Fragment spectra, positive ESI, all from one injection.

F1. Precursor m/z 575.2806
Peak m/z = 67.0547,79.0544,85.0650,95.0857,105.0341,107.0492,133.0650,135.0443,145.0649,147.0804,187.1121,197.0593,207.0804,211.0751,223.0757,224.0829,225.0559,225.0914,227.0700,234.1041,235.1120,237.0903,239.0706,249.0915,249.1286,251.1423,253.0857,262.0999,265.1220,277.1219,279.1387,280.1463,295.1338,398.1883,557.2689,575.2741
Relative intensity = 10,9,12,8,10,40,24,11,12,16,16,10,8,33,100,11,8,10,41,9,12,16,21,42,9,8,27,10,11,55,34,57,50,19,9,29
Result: Ranked ion formulas (unconfirmed): C38H39O5+ (score 0.77, explains 96%). If C38H39O5+: main product ions: 557.2689 C38H37O4+, 295.1338 C19H19O3+, 279.1387 C19H19O2+, 277.1219 C19H17O2+, 265.1220 C18H17O2+, 253.0857 C16H13O3+, 249.1286 C18H17O+, 249.0915 C17H13O2+, 239.0706 C15H11O3+, 235.1120 C17H15O+, 227.0700 C14H11O3+, 225.0914 C15H13O2+, 225.0559 C14H9O3+, 223.0757 C15H11O2+, 211.0751 C14H11O2+, 207.0804 C15H11O+, 197.0593 C13H9O2+, 187.1121 C13H15O+, 147.0804 C10H11O+, 145.0649 C10H9O+, 135.0443 C8H7O2+, 133.0650 C9H9O+, 107.0492 C7H7O+, 105.0341 C7H5O+, 95.0857 C7H11+, 85.0650 C5H9O+, 79.0544 C6H7+, 67.0547 C5H7+. tR 4.9 min.

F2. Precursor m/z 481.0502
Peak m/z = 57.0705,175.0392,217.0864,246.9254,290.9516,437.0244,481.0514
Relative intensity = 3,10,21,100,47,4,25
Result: Ranked ion formulas (unconfirmed): C12H20N4NaO11P2+ (score 0.42, explains 100%). tR 4.9 min.

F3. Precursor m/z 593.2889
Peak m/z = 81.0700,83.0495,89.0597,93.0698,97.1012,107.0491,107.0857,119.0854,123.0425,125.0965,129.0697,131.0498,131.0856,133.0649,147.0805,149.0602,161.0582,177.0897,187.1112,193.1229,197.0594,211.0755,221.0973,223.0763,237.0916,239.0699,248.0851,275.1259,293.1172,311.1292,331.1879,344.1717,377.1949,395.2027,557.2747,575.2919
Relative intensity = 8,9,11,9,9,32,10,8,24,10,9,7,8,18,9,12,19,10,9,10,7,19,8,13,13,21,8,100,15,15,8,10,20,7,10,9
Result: Fragments with one fitting formula: 131.0856 C10H11+, 129.0697 C10H9+, 125.0965 C8H13O+, 119.0854 C9H11+, 107.0857 C8H11+, 107.0491 C7H7O+, 97.1012 C7H13+, 93.0698 C7H9+, 89.0597 C4H9O2+, 83.0495 C5H7O+, 81.0700 C6H9+. tR 5.1 min.

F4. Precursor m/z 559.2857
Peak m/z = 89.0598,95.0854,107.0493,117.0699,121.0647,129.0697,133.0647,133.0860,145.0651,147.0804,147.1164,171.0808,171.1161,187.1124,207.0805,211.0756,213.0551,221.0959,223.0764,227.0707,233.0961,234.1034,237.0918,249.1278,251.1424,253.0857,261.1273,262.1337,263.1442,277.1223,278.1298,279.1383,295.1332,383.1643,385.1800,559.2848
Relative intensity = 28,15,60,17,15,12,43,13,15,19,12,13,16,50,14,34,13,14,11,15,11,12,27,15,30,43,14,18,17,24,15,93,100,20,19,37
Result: Fragments with one fitting formula: 147.1164 C11H15+, 133.0860 C6H13O3+, 129.0697 C10H9+, 121.0647 C8H9O+, 117.0699 C9H9+, 107.0493 C7H7O+, 95.0854 C7H11+, 89.0598 C4H9O2+. tR 5.4 min.

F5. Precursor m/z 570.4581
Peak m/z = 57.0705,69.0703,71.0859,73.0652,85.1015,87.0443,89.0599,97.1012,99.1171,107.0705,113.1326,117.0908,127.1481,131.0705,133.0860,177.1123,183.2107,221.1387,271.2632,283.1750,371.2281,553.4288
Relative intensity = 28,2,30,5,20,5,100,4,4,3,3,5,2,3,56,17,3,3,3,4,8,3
ion = C4H9+,-,C5H11+,C4H9O+,C6H13+,C4H7O2+,C4H9O2+,-,-,-,-,C6H13O2+,-,-,C6H13O3+,C8H17O4+,-,-,-,C12H27O7+,C16H35O9+,-
Result: [M+NH4]+ of C29H60O9; a weak lead is CCCCCCCCCCCCCOCCOCCOCCOCCOCCOCCOCCOCCO or something close to it. Class: Organooxygen compounds. Estimated probability 0.52. tR 6.0 min.
Chance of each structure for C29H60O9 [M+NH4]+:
- CCCCCCCCCCCCCOCCOCCOCCOCCOCCOCCOCCOCCO, p=0.41
- CC(C)CCCCCCCCCCOCCOCCOCCOCCOCCOCCOCCOCCO, p=0.10
- other, p=0.49

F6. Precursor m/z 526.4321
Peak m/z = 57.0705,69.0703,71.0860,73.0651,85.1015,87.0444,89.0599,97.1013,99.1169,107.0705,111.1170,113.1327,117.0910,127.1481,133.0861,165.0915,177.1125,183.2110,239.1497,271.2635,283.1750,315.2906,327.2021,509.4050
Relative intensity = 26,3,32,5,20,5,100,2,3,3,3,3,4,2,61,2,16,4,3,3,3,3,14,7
ion = C4H9+,-,C5H11+,C4H9O+,C6H13+,C4H7O2+,-,-,-,-,-,-,C6H13O2+,-,-,-,-,C13H27+,-,-,-,-,C14H31O8+,C27H57O8+
Result: [M+NH4]+ of C27H56O8; a weak lead is CCCCCCCCCCCCCOCCOCCOCCOCCOCCOCCOCCO or something close to it. Class: Organooxygen compounds. Estimated probability 0.69. tR 6.1 min.
Chance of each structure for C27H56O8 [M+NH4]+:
- CCCCCCCCCCCCCOCCOCCOCCOCCOCCOCCOCCO, p=0.69
- CC(C)CCCCCCCCCCOCCOCCOCCOCCOCCOCCOCCO, p=0.04
- other, p=0.27

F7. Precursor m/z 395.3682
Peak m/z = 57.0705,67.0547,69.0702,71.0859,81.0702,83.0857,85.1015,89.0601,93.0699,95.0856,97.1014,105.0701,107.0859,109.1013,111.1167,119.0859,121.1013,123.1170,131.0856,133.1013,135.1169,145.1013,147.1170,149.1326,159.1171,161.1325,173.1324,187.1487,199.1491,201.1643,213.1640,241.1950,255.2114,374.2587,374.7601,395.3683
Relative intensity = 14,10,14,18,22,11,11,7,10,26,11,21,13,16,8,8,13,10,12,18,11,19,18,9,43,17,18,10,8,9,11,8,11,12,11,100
ion = C4H9+,C5H7+,C5H9+,C5H11+,C6H9+,C6H11+,C6H13+,-,C7H9+,C7H11+,C7H13+,C8H9+,C8H11+,C8H13+,C8H15+,C9H11+,C9H13+,C9H15+,C10H11+,C10H13+,C10H15+,C11H13+,C11H15+,C11H17+,C12H15+,C12H17+,C13H17+,C14H19+,C15H19+,C15H21+,C16H21+,C18H25+,C19H27+,-,-,precursor
Result: Likely formula C29H50O2 ([M+H-2H2O]+, ion C29H47+). Class: Steroids and steroid derivatives. Estimated probability 0.86. tR 6.1 min.

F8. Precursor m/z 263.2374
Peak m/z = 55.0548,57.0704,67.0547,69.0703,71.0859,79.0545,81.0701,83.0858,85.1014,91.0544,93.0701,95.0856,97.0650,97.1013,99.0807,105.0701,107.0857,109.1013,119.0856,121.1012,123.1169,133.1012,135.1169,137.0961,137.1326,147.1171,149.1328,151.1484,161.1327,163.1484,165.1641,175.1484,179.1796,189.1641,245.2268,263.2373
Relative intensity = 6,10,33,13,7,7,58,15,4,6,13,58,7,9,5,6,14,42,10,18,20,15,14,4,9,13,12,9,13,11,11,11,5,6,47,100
ion = C4H7+,C4H9+,C5H7+,C5H9+,C5H11+,C6H7+,C6H9+,C6H11+,C6H13+,C7H7+,C7H9+,C7H11+,C6H9O+,C7H13+,C6H11O+,C8H9+,C8H11+,C8H13+,C9H11+,C9H13+,C9H15+,C10H13+,C10H15+,C9H13O+,C10H17+,C11H15+,C11H17+,C11H19+,C12H17+,C12H19+,C12H21+,C13H19+,C13H23+,C14H21+,C18H29+,precursor
Result: Ion formula C18H31O+; adduct and structure open. Class: Fatty Acyls. Estimated probability 1.00. tR 6.1 min.

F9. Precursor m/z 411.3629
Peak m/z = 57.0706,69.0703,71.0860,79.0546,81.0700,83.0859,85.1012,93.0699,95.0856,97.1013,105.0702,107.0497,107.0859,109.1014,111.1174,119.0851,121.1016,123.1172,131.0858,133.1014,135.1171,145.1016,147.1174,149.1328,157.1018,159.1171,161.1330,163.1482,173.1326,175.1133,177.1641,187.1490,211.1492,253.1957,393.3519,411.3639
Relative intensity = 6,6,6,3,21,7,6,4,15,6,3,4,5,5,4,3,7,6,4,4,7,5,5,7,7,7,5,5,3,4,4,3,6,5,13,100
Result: Precursor loses H2O to 393.3519. Fragments with one fitting formula: 173.1326 C13H17+, 163.1482 C12H19+, 161.1330 C12H17+, 159.1171 C12H15+, 157.1018 C12H13+, 149.1328 C11H17+, 147.1174 C11H15+, 145.1016 C11H13+, 135.1171 C10H15+, 133.1014 C10H13+, 131.0858 C10H11+, 123.1172 C9H15+, 121.1016 C9H13+, 119.0851 C9H11+, 111.1174 C8H15+, 109.1014 C8H13+, 107.0859 C8H11+, 107.0497 C7H7O+, 105.0702 C8H9+, 97.1013 C7H13+, 95.0856 C7H11+, 93.0699 C7H9+, 85.1012 C6H13+, 83.0859 C6H11+, 81.0700 C6H9+, 79.0546 C6H7+, 71.0860 C5H11+, 69.0703 C5H9+. tR 6.3 min.

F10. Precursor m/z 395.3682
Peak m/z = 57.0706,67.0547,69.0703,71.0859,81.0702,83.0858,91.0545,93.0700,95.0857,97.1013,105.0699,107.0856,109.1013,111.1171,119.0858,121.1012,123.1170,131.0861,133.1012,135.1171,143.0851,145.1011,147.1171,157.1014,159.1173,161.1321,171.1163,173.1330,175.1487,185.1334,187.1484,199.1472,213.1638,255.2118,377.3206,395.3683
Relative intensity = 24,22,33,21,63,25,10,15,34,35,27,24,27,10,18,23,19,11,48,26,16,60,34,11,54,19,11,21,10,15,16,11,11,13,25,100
ion = C4H9+,C5H7+,C5H9+,C5H11+,C6H9+,C6H11+,C7H7+,C7H9+,C7H11+,C7H13+,C8H9+,C8H11+,C8H13+,C8H15+,C9H11+,C9H13+,C9H15+,C10H11+,C10H13+,C10H15+,C11H11+,C11H13+,C11H15+,C12H13+,C12H15+,C12H17+,C13H15+,C13H17+,C13H19+,C14H17+,C14H19+,-,C16H21+,C19H27+,-,precursor
Result: Likely formula C29H50O2 ([M+H-2H2O]+, ion C29H47+). Class: Steroids and steroid derivatives. Estimated probability 0.85. tR 6.6 min.

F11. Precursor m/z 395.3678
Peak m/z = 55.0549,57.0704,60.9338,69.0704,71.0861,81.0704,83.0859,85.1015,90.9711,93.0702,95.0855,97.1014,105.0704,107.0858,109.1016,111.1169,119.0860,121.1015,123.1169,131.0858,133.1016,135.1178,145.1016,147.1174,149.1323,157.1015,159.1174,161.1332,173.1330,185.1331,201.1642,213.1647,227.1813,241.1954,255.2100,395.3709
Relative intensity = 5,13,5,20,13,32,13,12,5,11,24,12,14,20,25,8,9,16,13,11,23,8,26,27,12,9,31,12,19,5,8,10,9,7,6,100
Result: Ranked ion formulas (unconfirmed): C29H47+ (score 0.90, explains 100%). If C29H47+: fragments: 241.1954 C18H25+, 213.1647 C16H21+, 201.1642 C15H21+, 185.1331 C14H17+, 173.1330 C13H17+, 161.1332 C12H17+, 159.1174 C12H15+, 157.1015 C12H13+, 149.1323 C11H17+, 147.1174 C11H15+, 145.1016 C11H13+, 135.1178 C10H15+, 133.1016 C10H13+, 131.0858 C10H11+, 123.1169 C9H15+, 121.1015 C9H13+, 119.0860 C9H11+, 111.1169 C8H15+, 109.1016 C8H13+, 107.0858 C8H11+, 105.0704 C8H9+, 97.1014 C7H13+, 95.0855 C7H11+, 93.0702 C7H9+, 85.1015 C6H13+, 83.0859 C6H11+, 81.0704 C6H9+, 71.0861 C5H11+, 69.0704 C5H9+, 57.0704 C4H9+, 55.0549 C4H7+. tR 6.9 min.

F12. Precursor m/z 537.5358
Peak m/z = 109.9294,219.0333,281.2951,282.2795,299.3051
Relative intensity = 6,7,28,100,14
ion = -,-,C18H37N2+,C18H36NO+,C18H39N2O+
Result: Likely formula C34H68N2O2 ([M+H]+, ion C34H69N2O2+). Class: Fatty Acyls. Estimated probability 0.78. tR 9.4 min.
Chance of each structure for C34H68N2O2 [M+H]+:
- N-[2-(hexadecanoylamino)ethyl]hexadecanamide, CCCCCCCCCCCCCCCC(=O)NCCNC(=O)CCCCCCCCCCCCCCC, p=0.43
- 2-hexyl-N-[2-(2-hexyldecanoylamino)ethyl]decanamide, CCCCCCCCC(CCCCCC)C(=O)NCCNC(=O)C(CCCCCC)CCCCCCCC, p=0.13
- 2-pentyl-N-[2-(2-pentylundecanoylamino)ethyl]undecanamide, CCCCCCCCCC(CCCCC)C(=O)NCCNC(=O)C(CCCCC)CCCCCCCCC, p=0.04
- other, p=0.40

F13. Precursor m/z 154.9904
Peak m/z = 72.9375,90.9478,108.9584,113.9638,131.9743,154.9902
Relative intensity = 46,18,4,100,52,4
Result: Reads as inorganic or metal-containing ion. Estimated probability 0.80. tR 10.5 min.

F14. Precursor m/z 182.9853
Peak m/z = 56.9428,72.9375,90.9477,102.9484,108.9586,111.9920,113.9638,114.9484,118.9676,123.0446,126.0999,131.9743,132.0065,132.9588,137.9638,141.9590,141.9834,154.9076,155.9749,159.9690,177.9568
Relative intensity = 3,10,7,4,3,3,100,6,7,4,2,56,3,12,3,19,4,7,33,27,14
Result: Reads as inorganic or metal-containing ion. Estimated probability 0.80. tR 10.5 min.

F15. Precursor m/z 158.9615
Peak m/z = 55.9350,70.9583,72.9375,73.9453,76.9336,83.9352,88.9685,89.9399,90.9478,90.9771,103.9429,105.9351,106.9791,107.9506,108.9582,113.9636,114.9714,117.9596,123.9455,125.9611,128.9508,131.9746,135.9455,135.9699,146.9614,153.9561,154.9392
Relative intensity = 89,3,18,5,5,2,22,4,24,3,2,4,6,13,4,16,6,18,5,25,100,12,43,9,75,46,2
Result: Reads as inorganic or metal-containing ion. Estimated probability 0.80. tR 10.6 min.

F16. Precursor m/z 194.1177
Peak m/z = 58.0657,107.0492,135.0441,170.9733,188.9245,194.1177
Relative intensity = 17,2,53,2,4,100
ion = C3H8N+,C7H7O+,C8H7O2+,-,-,precursor
Result: [M]+ of C11H16NO2; a weak lead is (4-carboxyphenyl)methyl-trimethylazanium, C[N+](C)(C)Cc1ccc(C(=O)O)cc1 or something close to it. Estimated probability 0.52. tR 10.6 min.
Chance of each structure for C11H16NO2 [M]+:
- (4-carboxyphenyl)methyl-trimethylazanium, C[N+](C)(C)Cc1ccc(C(=O)O)cc1, p=0.35
- (3-carboxyphenyl)methyl-trimethylazanium, C[N+](C)(C)Cc1cccc(C(=O)O)c1, p=0.06
- other, p=0.59

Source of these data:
Sample origin: Homo sapiens
Mass spectrometer: Q Exactive
Preparation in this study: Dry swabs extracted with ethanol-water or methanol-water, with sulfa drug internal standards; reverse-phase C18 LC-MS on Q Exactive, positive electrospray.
Sample: material: feces swab; time: day 33; extract: ethanol-water (9:1); clinical group: Staphylococcus aureus device infection; method: C18 reverse phase, positive ESI, Q Exactive; treatment: bacteriophage therapy with antibiotics
Data set: Bacteriophage
Repository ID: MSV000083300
